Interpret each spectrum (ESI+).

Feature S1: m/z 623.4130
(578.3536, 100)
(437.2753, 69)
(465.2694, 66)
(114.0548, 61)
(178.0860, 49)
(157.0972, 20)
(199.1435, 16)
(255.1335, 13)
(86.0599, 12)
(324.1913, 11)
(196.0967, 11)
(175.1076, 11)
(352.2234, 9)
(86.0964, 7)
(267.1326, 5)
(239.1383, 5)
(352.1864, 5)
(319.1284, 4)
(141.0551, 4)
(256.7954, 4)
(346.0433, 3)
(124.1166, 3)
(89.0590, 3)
C31H55N6O7+; most likely C31H51N5O7 as [M+NH4]+. No structure assigned. Eluted at 5.9 min.
Peaks: 86.0599 C4H8NO+; 86.0964 C5H12N+; 114.0548 C5H8NO2+; 141.0551 C7H9O3+; 157.0972 C7H13N2O2+; 175.1076 C7H15N2O3+; 178.0860 C10H12NO2+; 196.0967 C10H14NO3+; 199.1435 C10H19N2O2+; 239.1383 C12H19N2O3+; 255.1335 C12H19N2O4+; 319.1284 C16H19N2O5+; 324.1913 C16H26N3O4+; 352.1864 C17H26N3O5+; 352.2234 C18H30N3O4+; 437.2753 C22H37N4O5+; 465.2694 C23H37N4O6+; 578.3536 C29H48N5O7+

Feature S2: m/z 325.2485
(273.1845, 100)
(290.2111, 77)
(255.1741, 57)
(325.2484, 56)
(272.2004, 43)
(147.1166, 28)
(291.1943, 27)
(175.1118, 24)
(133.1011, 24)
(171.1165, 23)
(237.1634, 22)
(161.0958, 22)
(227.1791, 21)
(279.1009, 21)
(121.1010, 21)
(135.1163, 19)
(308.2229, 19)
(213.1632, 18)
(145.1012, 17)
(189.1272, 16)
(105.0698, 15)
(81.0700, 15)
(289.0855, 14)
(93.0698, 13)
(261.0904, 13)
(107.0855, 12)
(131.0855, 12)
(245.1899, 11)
Precursor loses NH3 to 308.2229, H2O + NH3 to 290.2111. Candidate ion formulas, none certain: C18H33N2O3+, score 0.63. Top candidate: [M+H]+ of C18H32N2O3. If C18H33N2O3+: main product ions: 290.2111 C18H28NO2+, 272.2004 C18H26NO+, 245.1899 C17H25O+, 227.1791 C17H23+, 213.1632 C16H21+, 175.1118 C12H15O+, 171.1165 C13H15+, 161.0958 C11H13O+, 147.1166 C11H15+, 145.1012 C11H13+, 135.1163 C10H15+, 133.1011 C10H13+, 131.0855 C10H11+, 121.1010 C9H13+, 107.0855 C8H11+, 105.0698 C8H9+, 93.0698 C7H9+, 81.0700 C6H9+. Eluted at 5.1 min.

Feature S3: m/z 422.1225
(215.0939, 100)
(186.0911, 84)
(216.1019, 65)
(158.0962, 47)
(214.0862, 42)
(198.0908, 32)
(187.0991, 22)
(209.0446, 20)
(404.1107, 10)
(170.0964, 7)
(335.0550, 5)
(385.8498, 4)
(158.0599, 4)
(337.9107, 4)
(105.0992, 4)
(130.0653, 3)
Candidate ion formulas, none certain: C23H20NO7+, score 0.81; C15H24N3O9S+, score 0.17. Top candidate: [M+H]+ of C23H19NO7. If C23H20NO7+: fragments: 335.0550 C19H11O6+, 216.1019 C13H14NO2+, 214.0862 C13H12NO2+, 209.0446 C10H9O5+, 198.0908 C13H12NO+, 186.0911 C12H12NO+, 170.0964 C12H12N+, 158.0962 C11H12N+, 158.0599 C10H8NO+. Eluted at 5.4 min.

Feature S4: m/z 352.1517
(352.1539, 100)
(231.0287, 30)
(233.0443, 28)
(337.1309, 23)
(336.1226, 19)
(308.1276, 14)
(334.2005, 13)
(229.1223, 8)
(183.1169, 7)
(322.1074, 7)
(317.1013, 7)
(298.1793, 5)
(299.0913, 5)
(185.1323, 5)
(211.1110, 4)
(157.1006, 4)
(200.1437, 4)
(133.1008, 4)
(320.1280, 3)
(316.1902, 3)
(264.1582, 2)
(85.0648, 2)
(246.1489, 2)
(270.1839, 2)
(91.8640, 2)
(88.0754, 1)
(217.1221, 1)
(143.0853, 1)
Reads as metal adduct ion. Eluted at 4.6 min.

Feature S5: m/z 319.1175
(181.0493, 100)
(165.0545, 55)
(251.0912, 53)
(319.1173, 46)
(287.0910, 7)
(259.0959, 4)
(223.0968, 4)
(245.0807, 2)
Likely Dechlorogriseofulvin, COC1=CC(=O)CC(C)C12Oc1cc(OC)cc(OC)c1C2=O (C17H18O6, [M+H]+). Eluted at 5.2 min.
Peaks: 165.0545 C9H9O3+; 181.0493 C9H9O4+; 251.0912 C13H15O5+; 259.0959 C15H15O4+; 287.0910 C16H15O5+; 319.1173 C17H19O6+ precursor
Candidates for C17H18O6 [M+H]+, with the chance of each: 0.75 Dechlorogriseofulvin, COC1=CC(=O)CC(C)C12Oc1cc(OC)cc(OC)c1C2=O; 0.25 other

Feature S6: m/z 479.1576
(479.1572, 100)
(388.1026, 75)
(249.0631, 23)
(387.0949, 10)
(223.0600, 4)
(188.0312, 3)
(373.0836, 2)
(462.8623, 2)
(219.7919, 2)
C27H24N2NaO5+; most likely C27H24N2O5 as [M+Na]+. No structure assigned. Eluted at 6.0 min.
Peaks: 188.0312 C8H7NNaO3+; 223.0600 C11H11O5+; 249.0631 C13H10N2NaO2+; 387.0949 C20H16N2NaO5+; 388.1026 C20H17N2NaO5+•; 479.1572 C27H24N2NaO5+ precursor

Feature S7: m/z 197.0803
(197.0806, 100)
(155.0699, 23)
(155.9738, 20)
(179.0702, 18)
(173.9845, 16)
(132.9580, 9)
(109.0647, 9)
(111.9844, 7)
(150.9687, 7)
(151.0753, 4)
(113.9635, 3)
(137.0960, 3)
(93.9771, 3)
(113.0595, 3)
The ion is C10H13O4+. May be an in-source fragment. Eluted at 4.9 min.

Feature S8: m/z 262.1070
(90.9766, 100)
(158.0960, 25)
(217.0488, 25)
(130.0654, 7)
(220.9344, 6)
Precursor loses C2H7N to 217.0488. Fragments with one fitting formula: 158.0960 C11H12N+, 130.0654 C9H8N+. Eluted at 4.9 min.

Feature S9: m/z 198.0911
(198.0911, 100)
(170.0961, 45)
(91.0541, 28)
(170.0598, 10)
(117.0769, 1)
C13H12NO+; most likely C13H11NO as [M+H]+. No structure assigned. Eluted at 5.1 min.
Peaks: 91.0541 C7H7+; 170.0598 C11H8NO+; 170.0961 C12H12N+; 198.0911 C13H12NO+ precursor

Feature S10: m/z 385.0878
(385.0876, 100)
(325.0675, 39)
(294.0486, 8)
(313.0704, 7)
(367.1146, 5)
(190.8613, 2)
Tentatively methyl asterrate, COC(=O)c1cc(O)cc(OC)c1Oc1cc(C)cc(O)c1C(=O)OC (C18H18O8, [M+Na]+). Likely class: Benzene and substituted derivatives. Eluted at 5.9 min.
Peaks: 294.0486 C15H11NaO5+•; 313.0704 C17H13O6+; 325.0675 C16H14NaO6+; 385.0876 C18H18NaO8+ precursor
Candidates for C18H18O8 [M+Na]+, with the chance of each: 0.50 methyl asterrate, COC(=O)c1cc(O)cc(OC)c1Oc1cc(C)cc(O)c1C(=O)OC; 0.04 COC(=O)c1cc(O)c(C)cc1Oc1c(OC)cc(O)cc1C(=O)OC; 0.46 other

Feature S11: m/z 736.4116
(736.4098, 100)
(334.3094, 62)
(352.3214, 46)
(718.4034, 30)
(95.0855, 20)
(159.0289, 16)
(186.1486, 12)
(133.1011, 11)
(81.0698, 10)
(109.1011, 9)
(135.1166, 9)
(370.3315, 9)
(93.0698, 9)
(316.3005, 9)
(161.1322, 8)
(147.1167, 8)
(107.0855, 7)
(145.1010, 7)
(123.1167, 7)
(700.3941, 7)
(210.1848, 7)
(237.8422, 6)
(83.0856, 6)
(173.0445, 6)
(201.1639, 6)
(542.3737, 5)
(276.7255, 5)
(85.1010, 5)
C35H62NO15+; most likely C35H61NO15 as [M+H]+. No structure assigned. Likely class: Carboxylic acids and derivatives. Eluted at 5.6 min.
Peaks: 81.0698 C6H9+; 83.0856 C6H11+; 85.1010 C6H13+; 93.0698 C7H9+; 95.0855 C7H11+; 107.0855 C8H11+; 109.1011 C8H13+; 123.1167 C9H15+; 133.1011 C10H13+; 135.1166 C10H15+; 145.1010 C11H13+; 147.1167 C11H15+; 159.0289 C6H7O5+; 161.1322 C12H17+; 173.0445 C7H9O5+; 186.1486 C10H20NO2+; 201.1639 C15H21+; 210.1848 C13H24NO+; 334.3094 C22H40NO+; 352.3214 C22H42NO2+; 370.3315 C22H44NO3+; 736.4098 C35H62NO15+ precursor

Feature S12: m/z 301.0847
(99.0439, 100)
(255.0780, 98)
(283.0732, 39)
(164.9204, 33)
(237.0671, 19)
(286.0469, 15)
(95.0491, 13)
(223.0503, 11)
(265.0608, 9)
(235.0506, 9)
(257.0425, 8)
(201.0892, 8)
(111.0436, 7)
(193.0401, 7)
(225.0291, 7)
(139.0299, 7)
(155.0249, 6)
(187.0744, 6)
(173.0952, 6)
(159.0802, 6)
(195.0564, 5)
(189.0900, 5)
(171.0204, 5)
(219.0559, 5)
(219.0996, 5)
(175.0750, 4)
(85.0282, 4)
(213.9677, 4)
Precursor loses H2O to 283.0732. Fragments with one fitting formula: 111.0436 C6H7O2+, 99.0439 C5H7O2+, 95.0491 C6H7O+. Eluted at 4.8 min.

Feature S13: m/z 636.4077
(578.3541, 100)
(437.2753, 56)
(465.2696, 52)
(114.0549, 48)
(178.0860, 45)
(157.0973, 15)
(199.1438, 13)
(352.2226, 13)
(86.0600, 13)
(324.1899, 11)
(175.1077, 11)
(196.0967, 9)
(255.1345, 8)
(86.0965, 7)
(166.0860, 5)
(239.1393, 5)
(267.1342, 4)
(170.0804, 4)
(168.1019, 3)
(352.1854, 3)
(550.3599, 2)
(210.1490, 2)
Fragments with one fitting formula: 157.0973 C7H13N2O2+, 114.0549 C5H8NO2+, 86.0965 C5H12N+, 86.0600 C4H8NO+. Eluted at 5.8 min.

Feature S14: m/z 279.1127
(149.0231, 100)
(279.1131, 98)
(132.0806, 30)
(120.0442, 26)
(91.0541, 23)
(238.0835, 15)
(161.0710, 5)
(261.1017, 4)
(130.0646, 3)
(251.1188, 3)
Tentatively 3-benzylidene-4-methyl-1H-1,4-benzodiazepine-2,5-dione, CN1C(=O)c2ccccc2NC(=O)C1=Cc1ccccc1 (C17H14N2O2, [M+H]+). Eluted at 5.1 min.

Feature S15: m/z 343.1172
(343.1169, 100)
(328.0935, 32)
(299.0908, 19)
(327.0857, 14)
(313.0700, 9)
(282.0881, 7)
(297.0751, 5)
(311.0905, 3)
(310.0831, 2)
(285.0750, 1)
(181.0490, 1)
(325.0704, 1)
C19H19O6+; most likely C19H18O6 as [M+H]+. No structure assigned. Eluted at 6.0 min.
Peaks: 282.0881 C17H14O4+•; 297.0751 C17H13O5+; 299.0908 C17H15O5+; 311.0905 C18H15O5+; 313.0700 C17H13O6+; 327.0857 C18H15O6+; 328.0935 C18H16O6+•; 343.1169 C19H19O6+ precursor
Candidates for C19H18O6 [M+H]+, with the chance of each: 0.11 zapotin, COc1cccc(OC)c1-c1cc(=O)c2c(OC)c(OC)ccc2o1; 0.89 other

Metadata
Instrument: Q Exactive
Preparation in this study: NIH natural product mixture, reversed-phase LC-MS/MS on Q Exactive in data-dependent mode, positive mode, with post-column infusion of salt solution or water; triplicate injections.
Sample metadata: material: NIH natural product standard mixture; treatment: post-column ammonium acetate
Study: IIN - NIH Natural Products Post-Column Salt-Addition
